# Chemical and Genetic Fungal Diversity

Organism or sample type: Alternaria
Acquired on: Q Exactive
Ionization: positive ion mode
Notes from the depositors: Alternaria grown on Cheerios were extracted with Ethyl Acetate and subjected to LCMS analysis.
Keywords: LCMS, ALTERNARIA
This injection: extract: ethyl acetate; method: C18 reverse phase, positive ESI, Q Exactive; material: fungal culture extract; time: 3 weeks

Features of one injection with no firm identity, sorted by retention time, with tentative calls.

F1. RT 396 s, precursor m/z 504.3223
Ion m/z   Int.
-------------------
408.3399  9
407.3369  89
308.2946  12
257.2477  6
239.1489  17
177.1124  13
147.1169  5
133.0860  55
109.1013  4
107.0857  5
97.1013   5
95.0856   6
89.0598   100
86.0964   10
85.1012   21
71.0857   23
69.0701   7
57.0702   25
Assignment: Best ion formula, uncertain: C22H50NO9S+.
Annotated peaks: m/z 407.3369 C22H47O6+ (loss of H3NO3S); m/z 308.2946 C20H38NO+; m/z 257.2477 C16H33O2+; m/z 239.1489 C10H23O6+; m/z 177.1124 C8H17O4+; m/z 147.1169 C11H15+; m/z 133.0860 C6H13O3+; m/z 109.1013 C8H13+; m/z 107.0857 C8H11+; m/z 97.1013 C7H13+; m/z 95.0856 C7H11+; m/z 89.0598 C4H9O2+; m/z 85.1012 C6H13+; m/z 71.0857 C5H11+; m/z 69.0701 C5H9+; m/z 57.0702 C4H9+
Structure candidates for C22H46O9S [M+NH4]+, most likely first: C12-alkyl-5-ethoxy-sulfate, CCCCCCCCCCCCOCCOCCOCCOCCOCCOS(=O)(=O)O, p=0.35; not listed, p=0.65

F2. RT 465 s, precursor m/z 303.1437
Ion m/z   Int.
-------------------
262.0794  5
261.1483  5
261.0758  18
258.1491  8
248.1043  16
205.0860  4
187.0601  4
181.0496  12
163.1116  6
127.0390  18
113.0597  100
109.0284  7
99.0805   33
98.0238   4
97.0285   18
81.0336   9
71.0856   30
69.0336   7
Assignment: The ion is C14H23O7+. A better scan would help confirm this.
Annotated peaks: m/z 248.1043 C14H16O4+•; m/z 187.0601 C8H11O5+; m/z 163.1116 C11H15O+; m/z 127.0390 C6H7O3+; m/z 113.0597 C6H9O2+; m/z 109.0284 C6H5O2+; m/z 99.0805 C6H11O+; m/z 97.0285 C5H5O2+; m/z 81.0336 C5H5O+; m/z 71.0856 C5H11+; m/z 69.0336 C4H5O+

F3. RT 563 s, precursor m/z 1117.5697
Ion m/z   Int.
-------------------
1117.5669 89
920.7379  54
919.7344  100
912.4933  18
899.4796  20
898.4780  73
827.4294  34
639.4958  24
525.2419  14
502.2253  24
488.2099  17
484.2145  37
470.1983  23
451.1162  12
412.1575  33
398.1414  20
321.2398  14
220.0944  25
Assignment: Unassigned.

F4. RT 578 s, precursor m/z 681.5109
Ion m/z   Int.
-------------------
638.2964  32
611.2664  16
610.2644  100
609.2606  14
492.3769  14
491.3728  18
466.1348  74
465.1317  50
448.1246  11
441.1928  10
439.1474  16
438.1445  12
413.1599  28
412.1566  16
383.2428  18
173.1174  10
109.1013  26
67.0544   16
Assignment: By mass alone: 173.1174 C9H17O3+, 109.1013 C8H13+, 67.0544 C5H7+.

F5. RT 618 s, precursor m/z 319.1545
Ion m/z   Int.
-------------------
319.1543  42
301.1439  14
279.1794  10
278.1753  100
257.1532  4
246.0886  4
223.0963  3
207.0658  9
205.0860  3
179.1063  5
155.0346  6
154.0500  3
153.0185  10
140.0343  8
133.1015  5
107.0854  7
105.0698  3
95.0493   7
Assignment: C18H23O5+; most likely C18H22O5 as [M+H]+. No structure assigned. Much of the strong signal is not assigned to this ion.
